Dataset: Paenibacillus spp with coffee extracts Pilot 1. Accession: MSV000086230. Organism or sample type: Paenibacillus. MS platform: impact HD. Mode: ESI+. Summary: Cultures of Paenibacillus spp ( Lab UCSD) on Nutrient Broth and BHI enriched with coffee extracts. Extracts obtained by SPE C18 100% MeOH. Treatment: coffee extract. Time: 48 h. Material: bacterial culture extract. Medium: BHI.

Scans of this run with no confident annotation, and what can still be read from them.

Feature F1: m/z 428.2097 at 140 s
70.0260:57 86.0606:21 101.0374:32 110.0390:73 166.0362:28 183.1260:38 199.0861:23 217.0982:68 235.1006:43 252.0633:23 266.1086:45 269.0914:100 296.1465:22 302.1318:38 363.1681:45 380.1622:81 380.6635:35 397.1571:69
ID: Probably not a sample metabolite as such: calcium adduct ion, CaC17H39NO6Cl+.

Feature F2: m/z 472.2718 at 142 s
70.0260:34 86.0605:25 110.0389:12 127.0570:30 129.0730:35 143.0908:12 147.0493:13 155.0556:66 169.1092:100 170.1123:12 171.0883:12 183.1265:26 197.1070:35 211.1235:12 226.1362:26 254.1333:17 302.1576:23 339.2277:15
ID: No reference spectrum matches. No formula scored well. By mass alone: 86.0605 C4H8NO+.

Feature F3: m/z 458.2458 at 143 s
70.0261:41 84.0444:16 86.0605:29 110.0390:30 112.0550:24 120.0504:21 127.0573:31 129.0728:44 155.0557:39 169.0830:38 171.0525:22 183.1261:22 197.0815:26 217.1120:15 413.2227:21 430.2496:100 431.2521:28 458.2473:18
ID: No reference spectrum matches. No formula scored well. Mass differences fit CO to 430.2496, CH3NO to 413.2227. By mass alone: 86.0605 C4H8NO+, 84.0444 C4H6NO+. Commonly read as 84.0444 (glutamate or glutamine fragment), though other structures fit.

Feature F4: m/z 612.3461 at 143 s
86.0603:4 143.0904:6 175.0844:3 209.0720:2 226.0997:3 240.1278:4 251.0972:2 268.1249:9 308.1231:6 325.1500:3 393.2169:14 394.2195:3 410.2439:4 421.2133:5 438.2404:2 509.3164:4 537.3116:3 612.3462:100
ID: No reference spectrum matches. No formula scored well. Mass differences fit C2H5NO2 to 537.3116. By mass alone: 86.0603 C4H8NO+.

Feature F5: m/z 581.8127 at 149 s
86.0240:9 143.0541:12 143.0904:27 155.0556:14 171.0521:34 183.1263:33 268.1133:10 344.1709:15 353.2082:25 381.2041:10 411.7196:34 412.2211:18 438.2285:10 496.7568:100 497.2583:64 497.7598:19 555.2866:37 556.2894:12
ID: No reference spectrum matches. No formula scored well. By mass alone: 86.0240 C3H4NO2+.

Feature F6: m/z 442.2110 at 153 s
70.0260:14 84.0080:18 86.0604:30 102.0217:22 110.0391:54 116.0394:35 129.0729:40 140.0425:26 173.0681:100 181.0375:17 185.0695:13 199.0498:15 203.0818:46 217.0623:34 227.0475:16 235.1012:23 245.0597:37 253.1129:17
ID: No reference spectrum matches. No formula scored well. By mass alone: 86.0604 C4H8NO+, 84.0080 C3H2NO2+.

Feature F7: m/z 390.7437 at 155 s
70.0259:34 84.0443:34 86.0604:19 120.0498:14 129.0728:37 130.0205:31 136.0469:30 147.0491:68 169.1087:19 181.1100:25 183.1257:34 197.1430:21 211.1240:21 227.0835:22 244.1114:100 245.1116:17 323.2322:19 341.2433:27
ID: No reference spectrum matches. No formula scored well. By mass alone: 86.0604 C4H8NO+, 84.0443 C4H6NO+. Commonly read as 84.0443 (glutamate or glutamine fragment), though other structures fit.

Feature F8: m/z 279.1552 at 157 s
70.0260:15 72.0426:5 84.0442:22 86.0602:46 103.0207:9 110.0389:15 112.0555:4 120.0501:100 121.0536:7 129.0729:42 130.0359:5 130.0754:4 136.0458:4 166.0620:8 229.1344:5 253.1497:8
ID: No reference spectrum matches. No formula scored well. By mass alone: 86.0602 C4H8NO+, 84.0442 C4H6NO+. Commonly read as 84.0442 (glutamate or glutamine fragment), though other structures fit.

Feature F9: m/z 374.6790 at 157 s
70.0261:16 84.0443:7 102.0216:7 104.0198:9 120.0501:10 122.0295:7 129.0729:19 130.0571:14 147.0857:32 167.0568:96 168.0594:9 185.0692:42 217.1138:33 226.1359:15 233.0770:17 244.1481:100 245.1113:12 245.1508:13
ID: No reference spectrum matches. No formula scored well. By mass alone: 84.0443 C4H6NO+.

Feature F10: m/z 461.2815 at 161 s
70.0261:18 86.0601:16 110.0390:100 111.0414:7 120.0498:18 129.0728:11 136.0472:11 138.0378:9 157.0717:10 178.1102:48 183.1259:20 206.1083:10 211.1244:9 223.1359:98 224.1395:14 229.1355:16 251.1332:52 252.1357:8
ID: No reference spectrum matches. No formula scored well. By mass alone: 86.0601 C4H8NO+.

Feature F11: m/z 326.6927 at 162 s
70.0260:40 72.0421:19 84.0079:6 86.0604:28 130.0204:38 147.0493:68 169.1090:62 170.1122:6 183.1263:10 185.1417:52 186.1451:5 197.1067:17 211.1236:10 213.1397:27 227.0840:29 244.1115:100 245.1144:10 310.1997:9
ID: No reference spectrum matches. No formula scored well. By mass alone: 86.0604 C4H8NO+, 84.0079 C3H2NO2+.

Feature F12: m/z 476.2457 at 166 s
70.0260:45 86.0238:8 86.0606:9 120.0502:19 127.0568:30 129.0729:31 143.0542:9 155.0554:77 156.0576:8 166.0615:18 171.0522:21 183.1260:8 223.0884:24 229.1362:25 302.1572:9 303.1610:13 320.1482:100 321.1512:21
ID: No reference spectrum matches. No formula scored well. By mass alone: 86.0606 C4H8NO+, 86.0238 C3H4NO2+.

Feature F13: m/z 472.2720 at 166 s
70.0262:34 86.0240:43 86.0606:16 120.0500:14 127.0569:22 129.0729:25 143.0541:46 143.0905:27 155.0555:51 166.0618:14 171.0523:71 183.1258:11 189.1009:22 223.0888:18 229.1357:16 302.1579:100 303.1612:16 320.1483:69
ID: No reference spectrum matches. No formula scored well. By mass alone: 86.0606 C4H8NO+, 86.0240 C3H4NO2+.

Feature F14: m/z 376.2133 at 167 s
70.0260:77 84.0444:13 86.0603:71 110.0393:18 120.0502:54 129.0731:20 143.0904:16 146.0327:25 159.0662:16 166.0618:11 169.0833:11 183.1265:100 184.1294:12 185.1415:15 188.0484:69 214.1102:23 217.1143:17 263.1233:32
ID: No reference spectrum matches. No formula scored well. By mass alone: 86.0603 C4H8NO+, 84.0444 C4H6NO+.

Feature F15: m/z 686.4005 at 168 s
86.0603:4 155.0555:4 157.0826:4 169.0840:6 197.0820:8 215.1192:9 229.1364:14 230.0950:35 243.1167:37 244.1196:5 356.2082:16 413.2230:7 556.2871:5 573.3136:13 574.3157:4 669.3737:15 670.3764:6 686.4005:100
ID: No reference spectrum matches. No formula scored well. Mass differences fit NH3 to 669.3737. By mass alone: 86.0603 C4H8NO+.

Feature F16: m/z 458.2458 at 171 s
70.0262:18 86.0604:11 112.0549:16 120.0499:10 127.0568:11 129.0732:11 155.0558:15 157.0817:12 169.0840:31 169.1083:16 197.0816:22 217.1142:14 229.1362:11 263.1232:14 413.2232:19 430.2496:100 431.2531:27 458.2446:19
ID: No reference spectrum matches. No formula scored well. Mass differences fit CO to 430.2496, CH3NO to 413.2232. By mass alone: 169.1083 C7H13N4O+, 86.0604 C4H8NO+.

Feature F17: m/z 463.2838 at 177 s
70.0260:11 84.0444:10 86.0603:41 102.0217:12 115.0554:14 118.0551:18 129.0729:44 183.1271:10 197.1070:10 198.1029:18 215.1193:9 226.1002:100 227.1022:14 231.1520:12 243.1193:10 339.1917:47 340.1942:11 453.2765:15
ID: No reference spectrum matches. No formula scored well. By mass alone: 86.0603 C4H8NO+, 84.0444 C4H6NO+.

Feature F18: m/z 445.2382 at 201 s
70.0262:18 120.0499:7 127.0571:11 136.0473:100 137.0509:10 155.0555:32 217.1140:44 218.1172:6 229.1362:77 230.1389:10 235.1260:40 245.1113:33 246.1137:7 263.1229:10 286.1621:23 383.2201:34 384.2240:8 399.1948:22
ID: Probably not a sample metabolite as such: magnesium adduct ion, MgC17H38N2O8Na+.

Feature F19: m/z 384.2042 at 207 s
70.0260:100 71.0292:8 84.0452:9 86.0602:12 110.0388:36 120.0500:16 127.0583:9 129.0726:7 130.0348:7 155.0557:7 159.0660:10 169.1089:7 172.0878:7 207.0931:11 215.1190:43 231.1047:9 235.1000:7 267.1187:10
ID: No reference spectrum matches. No formula scored well. By mass alone: 86.0602 C4H8NO+, 84.0452 C4H6NO+.

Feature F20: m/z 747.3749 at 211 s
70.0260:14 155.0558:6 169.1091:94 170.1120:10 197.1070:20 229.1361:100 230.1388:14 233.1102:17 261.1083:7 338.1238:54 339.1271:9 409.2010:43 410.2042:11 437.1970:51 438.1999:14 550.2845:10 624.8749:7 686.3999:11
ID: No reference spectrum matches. Ranked ion formulas (unconfirmed): C35H59N2O13S+ (score 0.10, explains 93%).

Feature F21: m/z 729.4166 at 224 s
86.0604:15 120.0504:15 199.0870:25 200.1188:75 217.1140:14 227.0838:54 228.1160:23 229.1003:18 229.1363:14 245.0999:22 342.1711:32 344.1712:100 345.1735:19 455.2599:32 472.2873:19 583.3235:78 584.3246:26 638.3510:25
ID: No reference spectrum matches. No formula scored well. Mass differences fit C3H9NO2 to 638.3510. By mass alone: 86.0604 C4H8NO+.

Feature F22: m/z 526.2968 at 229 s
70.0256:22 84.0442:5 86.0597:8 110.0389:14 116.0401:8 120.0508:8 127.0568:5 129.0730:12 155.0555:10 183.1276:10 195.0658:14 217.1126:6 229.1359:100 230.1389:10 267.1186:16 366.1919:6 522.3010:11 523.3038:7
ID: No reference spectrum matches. No formula scored well. By mass alone: 86.0597 C4H8NO+, 84.0442 C4H6NO+.

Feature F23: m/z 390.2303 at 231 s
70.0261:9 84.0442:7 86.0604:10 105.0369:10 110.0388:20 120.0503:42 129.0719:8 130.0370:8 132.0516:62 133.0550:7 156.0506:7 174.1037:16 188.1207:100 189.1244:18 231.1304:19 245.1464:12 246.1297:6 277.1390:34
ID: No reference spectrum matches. No formula scored well. By mass alone: 86.0604 C4H8NO+, 84.0442 C4H6NO+.

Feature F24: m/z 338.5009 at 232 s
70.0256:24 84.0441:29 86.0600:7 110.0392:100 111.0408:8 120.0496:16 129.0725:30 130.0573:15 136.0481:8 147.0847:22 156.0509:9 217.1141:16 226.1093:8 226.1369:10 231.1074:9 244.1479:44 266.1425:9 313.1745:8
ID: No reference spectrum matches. No formula scored well. By mass alone: 86.0600 C4H8NO+, 84.0441 C4H6NO+. Commonly read as 84.0441 (glutamate or glutamine fragment), though other structures fit.

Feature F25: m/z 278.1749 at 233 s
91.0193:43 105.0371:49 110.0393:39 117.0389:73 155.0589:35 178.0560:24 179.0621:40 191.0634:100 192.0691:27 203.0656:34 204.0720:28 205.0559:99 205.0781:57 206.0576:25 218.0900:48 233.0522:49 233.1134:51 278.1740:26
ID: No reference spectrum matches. No formula scored well.
